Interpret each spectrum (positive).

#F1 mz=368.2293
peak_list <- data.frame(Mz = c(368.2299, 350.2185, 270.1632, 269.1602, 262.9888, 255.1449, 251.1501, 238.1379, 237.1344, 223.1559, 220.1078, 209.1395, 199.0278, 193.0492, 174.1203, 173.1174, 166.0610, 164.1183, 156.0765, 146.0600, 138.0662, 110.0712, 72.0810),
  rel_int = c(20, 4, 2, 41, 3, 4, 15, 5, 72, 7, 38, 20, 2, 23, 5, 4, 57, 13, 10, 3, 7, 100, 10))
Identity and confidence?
Tentatively CC(C)CC(NC(=O)C(Cc1cnc[nH]1)NC(=O)C(N)C(C)C)C(=O)O or a related isomer (C17H29N5O4, [M+H]+). Likely class: Polypeptides. tR 107 s.
Peaks:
72.0810 = C4H10N+
110.0712 = C5H8N3+
138.0662 = C6H8N3O+
156.0765 = C6H10N3O2+
164.1183 = C9H14N3+
166.0610 = C7H8N3O2+
173.1174 = C9H17O3+
193.0492 = C10H9O4+
209.1395 = C10H17N4O+
220.1078 = C11H14N3O2+
223.1559 = C11H19N4O+
237.1344 = C11H17N4O2+
251.1501 = C12H19N4O2+
269.1602 = C12H21N4O3+ (loss of C5H9NO)
350.2185 = C17H28N5O3+ (loss of H2O)
368.2299 = C17H30N5O4+ (precursor)
Possible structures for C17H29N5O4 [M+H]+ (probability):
CCC(C)C(NC(=O)C(Cc1cnc[nH]1)NC(=O)C(N)C(C)C)C(=O)O: 0.12
CC(C)CC(NC(=O)C(Cc1cnc[nH]1)NC(=O)C(N)C(C)C)C(=O)O: 0.12
none of these: 0.76

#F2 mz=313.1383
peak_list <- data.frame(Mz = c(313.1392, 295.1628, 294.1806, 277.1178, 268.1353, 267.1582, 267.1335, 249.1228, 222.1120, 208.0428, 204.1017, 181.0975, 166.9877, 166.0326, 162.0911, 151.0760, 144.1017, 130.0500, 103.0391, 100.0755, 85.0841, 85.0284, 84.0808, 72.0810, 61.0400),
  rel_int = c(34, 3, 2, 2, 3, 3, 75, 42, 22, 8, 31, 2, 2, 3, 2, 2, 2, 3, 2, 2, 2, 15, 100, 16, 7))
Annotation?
Ion formula probably C14H21N2O6+. This scan alone may not settle the call. tR 109 s.
Peaks:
72.0810 = C4H10N+
84.0808 = C5H10N+
85.0284 = C4H5O2+
204.1017 = C12H14NO2+
222.1120 = C12H16NO3+ (loss of C2H5NO3)
249.1228 = C13H17N2O3+ (loss of CH2O2 + H2O)
267.1335 = C13H19N2O4+ (loss of CH2O2)
313.1392 = C14H21N2O6+ (precursor)

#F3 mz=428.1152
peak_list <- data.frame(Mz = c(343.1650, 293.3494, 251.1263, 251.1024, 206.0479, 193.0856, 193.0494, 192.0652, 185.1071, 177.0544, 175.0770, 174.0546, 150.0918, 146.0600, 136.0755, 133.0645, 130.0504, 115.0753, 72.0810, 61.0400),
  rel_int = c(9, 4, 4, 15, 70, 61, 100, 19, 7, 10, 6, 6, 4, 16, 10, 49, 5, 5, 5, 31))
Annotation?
Ion formula probably C16H23NNaO11+. Another ion of the same compound would help confirm this. tR 108 s.
Peaks:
72.0810 = C4H10N+
115.0753 = C6H11O2+
130.0504 = C5H8NO3+
133.0645 = C9H9O+
136.0755 = C8H10NO+
146.0600 = C9H8NO+
150.0918 = C9H12NO+
174.0546 = C10H8NO2+
177.0544 = C10H9O3+
192.0652 = C10H10NO3+
193.0494 = C10H9O4+
193.0856 = C11H13O3+

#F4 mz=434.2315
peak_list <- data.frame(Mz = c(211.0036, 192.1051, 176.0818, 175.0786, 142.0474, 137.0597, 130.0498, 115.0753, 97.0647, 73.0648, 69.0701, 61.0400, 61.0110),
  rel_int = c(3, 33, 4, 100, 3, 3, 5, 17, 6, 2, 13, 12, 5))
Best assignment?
Candidate ion formulas, none certain: C19H36N3O6S+ (84% of fragment height). By mass alone: 115.0753 C6H11O2+, 97.0647 C6H9O+, 69.0701 C5H9+. tR 109 s.

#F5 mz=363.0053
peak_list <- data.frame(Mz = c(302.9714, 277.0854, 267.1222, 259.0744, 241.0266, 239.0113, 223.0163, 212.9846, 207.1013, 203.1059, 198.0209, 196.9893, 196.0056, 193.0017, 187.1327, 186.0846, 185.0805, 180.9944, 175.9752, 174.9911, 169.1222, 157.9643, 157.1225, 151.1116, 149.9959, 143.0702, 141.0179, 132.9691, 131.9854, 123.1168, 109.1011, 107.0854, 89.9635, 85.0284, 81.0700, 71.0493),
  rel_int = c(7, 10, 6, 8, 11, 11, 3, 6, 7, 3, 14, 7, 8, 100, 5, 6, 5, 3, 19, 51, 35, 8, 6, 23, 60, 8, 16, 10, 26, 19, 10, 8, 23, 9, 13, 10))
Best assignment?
By mass alone: 157.1225 C9H17O2+, 151.1116 C10H15O+, 143.0702 C7H11O3+, 123.1168 C9H15+, 109.1011 C8H13+, 107.0854 C8H11+, 85.0284 C4H5O2+, 81.0700 C6H9+, 71.0493 C4H7O+. tR 108 s.

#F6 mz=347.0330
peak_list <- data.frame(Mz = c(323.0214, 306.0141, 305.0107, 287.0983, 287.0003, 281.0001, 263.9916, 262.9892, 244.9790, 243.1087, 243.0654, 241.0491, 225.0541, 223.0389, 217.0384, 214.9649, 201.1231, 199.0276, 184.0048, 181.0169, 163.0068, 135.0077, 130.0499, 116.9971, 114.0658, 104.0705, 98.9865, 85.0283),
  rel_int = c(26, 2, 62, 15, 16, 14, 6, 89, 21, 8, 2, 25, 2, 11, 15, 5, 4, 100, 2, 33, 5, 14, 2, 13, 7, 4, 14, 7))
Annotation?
By mass alone: 114.0658 C4H8N3O+, 85.0283 C4H5O2+. tR 108 s.

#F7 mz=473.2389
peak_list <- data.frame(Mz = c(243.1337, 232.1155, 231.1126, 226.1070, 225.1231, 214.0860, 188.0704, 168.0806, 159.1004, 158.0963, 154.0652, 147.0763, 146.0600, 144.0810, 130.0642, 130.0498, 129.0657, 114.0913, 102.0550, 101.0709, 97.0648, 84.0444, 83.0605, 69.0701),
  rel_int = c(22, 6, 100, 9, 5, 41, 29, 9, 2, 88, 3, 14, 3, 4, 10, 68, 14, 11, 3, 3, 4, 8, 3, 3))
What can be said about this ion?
Ion formula probably C24H33N4O6+. tR 108 s.
Peaks:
84.0444 = C4H6NO+
114.0913 = C6H12NO+
129.0657 = C5H9N2O2+
130.0498 = C5H8NO3+
130.0642 = C9H8N+
144.0810 = C10H10N+
147.0763 = C5H11N2O3+
158.0963 = C11H12N+
168.0806 = C12H10N+
188.0704 = C11H10NO2+
214.0860 = C13H12NO2+
225.1231 = C11H17N2O3+
226.1070 = C11H16NO4+
231.1126 = C13H15N2O2+
243.1337 = C11H19N2O4+

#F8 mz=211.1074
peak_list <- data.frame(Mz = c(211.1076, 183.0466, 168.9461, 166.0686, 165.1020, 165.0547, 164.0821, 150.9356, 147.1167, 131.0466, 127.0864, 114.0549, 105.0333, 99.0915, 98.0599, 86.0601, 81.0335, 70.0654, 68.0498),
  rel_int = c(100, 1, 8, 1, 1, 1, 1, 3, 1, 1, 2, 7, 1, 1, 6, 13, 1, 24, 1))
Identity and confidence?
Tentatively Cyclic-Pro-hyp, O=C1C2CC(O)CN2C(=O)C2CCCN12 or a related isomer (C10H14N2O3, [M+H]+). Likely class: Carboxylic acids and derivatives. tR 107 s.
Peaks:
68.0498 = C4H6N+
70.0654 = C4H8N+
86.0601 = C4H8NO+
98.0599 = C5H8NO+
114.0549 = C5H8NO2+ (loss of C5H7NO)
127.0864 = C6H11N2O+ (loss of C4H4O2)
211.1076 = C10H15N2O3+ (precursor)
Possible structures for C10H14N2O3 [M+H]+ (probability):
Cyclic-Pro-hyp, O=C1C2CC(O)CN2C(=O)C2CCCN12: 0.60
none of these: 0.40

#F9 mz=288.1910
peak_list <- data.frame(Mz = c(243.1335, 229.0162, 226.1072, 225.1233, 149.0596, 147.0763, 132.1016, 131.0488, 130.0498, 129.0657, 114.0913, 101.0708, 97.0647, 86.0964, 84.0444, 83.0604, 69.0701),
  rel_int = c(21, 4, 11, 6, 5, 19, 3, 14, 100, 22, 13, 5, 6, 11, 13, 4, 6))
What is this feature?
Probably FA 8:1 amide of glutamine, C13H22N2O4, as [M+NH4]+. tR 106 s.
Peaks:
69.0701 = C5H9+
83.0604 = C4H7N2+
84.0444 = C4H6NO+
86.0964 = C5H12N+
97.0647 = C6H9O+
101.0708 = C4H9N2O+
114.0913 = C6H12NO+
129.0657 = C5H9N2O2+
130.0498 = C5H8NO3+
131.0488 = C9H7O+
147.0763 = C5H11N2O3+
149.0596 = C9H9O2+
225.1233 = C11H17N2O3+ (loss of C2H9NO)
243.1335 = C11H19N2O4+ (loss of C2H7N)

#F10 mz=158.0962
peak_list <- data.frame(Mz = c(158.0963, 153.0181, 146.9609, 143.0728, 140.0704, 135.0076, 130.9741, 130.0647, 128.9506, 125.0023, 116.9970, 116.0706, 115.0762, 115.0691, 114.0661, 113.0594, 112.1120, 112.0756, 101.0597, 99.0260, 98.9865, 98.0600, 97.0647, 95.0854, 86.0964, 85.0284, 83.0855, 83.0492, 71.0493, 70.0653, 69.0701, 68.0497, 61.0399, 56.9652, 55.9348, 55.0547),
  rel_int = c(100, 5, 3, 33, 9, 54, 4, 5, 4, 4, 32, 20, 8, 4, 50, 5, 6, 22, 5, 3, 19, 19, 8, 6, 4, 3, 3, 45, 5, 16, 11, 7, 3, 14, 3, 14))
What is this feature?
Ion formula C11H12N+; adduct and structure open. Possibly formed in the source. Much of the strong signal is not assigned to this ion. tR 106 s.

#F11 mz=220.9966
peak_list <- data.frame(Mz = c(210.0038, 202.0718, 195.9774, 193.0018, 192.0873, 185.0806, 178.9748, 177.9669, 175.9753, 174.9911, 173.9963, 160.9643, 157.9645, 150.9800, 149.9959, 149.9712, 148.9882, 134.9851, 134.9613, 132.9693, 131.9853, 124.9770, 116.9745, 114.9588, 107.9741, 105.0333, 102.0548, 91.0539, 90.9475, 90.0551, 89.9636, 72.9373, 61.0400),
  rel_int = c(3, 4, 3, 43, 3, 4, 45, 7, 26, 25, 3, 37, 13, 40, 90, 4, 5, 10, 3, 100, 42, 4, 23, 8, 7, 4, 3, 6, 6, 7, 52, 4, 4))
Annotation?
Likely inorganic or metal-containing ion. tR 105 s.

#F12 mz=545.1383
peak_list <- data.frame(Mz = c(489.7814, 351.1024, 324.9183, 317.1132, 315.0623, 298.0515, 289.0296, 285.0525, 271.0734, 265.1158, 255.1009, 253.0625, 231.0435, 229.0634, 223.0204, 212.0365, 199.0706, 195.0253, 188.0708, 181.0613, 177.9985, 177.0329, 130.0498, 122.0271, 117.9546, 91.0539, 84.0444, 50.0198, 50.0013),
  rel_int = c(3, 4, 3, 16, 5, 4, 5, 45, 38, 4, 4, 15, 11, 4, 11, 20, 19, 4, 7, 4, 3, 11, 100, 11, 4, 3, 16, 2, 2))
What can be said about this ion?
Likely formula C21H28N4O9S2 ([M+H]+, ion C21H29N4O9S2+). Likely class: Carboxylic acids and derivatives. This scan alone may not settle the call. tR 107 s.
Peaks:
84.0444 = C4H6NO+
122.0271 = C3H8NO2S+
130.0498 = C5H8NO3+
181.0613 = C8H9N2O3+
188.0708 = C11H10NO2+
199.0706 = C8H11N2O4+
265.1158 = C9H21N4OS2+
271.0734 = C17H9N3O+•
289.0296 = C9H9N2O9+
315.0623 = C16H15N2OS2+
Possible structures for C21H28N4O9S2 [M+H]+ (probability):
NC(CSSCC(NC(=O)CCC(NC(=O)Cc1ccccc1)C(=O)O)C(=O)NCC(=O)O)C(=O)O (in silico): 0.16
none of these: 0.84

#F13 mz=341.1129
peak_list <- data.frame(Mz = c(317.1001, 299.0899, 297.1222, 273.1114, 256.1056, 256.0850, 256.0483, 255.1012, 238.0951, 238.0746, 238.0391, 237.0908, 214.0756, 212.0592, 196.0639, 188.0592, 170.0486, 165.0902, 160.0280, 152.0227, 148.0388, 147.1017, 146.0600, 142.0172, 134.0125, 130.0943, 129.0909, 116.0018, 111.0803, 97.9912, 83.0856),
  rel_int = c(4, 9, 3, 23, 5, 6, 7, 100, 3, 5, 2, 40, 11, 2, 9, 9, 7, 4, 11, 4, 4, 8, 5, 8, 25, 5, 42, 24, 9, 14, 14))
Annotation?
Likely metal adduct ion. tR 105 s.

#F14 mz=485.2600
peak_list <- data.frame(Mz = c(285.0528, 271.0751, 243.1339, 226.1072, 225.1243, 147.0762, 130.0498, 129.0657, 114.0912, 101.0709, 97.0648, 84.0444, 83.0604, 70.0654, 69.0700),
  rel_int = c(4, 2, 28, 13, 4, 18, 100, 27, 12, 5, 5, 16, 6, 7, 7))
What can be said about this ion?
Ion formula probably C22H37N4O8+. Likely class: Carboxylic acids and derivatives. tR 109 s.
Peaks:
69.0700 = C5H9+
70.0654 = C4H8N+
83.0604 = C4H7N2+
84.0444 = C4H6NO+
97.0648 = C6H9O+
101.0709 = C4H9N2O+
114.0912 = C6H12NO+
129.0657 = C5H9N2O2+
130.0498 = C5H8NO3+
147.0762 = C5H11N2O3+
226.1072 = C11H16NO4+
243.1339 = C11H19N2O4+

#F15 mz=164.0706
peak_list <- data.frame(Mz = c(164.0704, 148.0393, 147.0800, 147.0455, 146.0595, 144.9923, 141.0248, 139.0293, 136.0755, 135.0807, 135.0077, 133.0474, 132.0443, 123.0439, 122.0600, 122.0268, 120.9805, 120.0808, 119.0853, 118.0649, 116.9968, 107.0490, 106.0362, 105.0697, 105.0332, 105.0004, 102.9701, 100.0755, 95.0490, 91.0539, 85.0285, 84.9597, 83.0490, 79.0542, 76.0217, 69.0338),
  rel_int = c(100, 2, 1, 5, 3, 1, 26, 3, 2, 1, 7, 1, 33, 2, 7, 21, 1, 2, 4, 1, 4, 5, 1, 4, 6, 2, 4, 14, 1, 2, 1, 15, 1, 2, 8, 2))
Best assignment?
Ion formula probably C9H10NO2+. tR 108 s.

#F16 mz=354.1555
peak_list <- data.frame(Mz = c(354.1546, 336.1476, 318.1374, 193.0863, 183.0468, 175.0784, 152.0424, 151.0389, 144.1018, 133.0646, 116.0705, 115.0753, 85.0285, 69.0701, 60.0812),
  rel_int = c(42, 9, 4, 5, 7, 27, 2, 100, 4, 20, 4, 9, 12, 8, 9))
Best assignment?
Ion formula probably C17H24NO7+. This scan alone may not settle the call. tR 110 s.
Peaks:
60.0812 = C3H10N+
69.0701 = C5H9+
85.0285 = C4H5O2+
115.0753 = C6H11O2+
133.0646 = C9H9O+
144.1018 = C7H14NO2+
151.0389 = C8H7O3+
193.0863 = C11H13O3+
354.1546 = C17H24NO7+ (precursor)

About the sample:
Organism or sample type: Homo sapiens
Acquired on: Q Exactive
This injection: material: urine; method: C18 RP-UHPLC, positive mode, Q Exactive
Data set: IIN - Seed Urine Data
Keywords: Urine, Diabetes, Human
Repository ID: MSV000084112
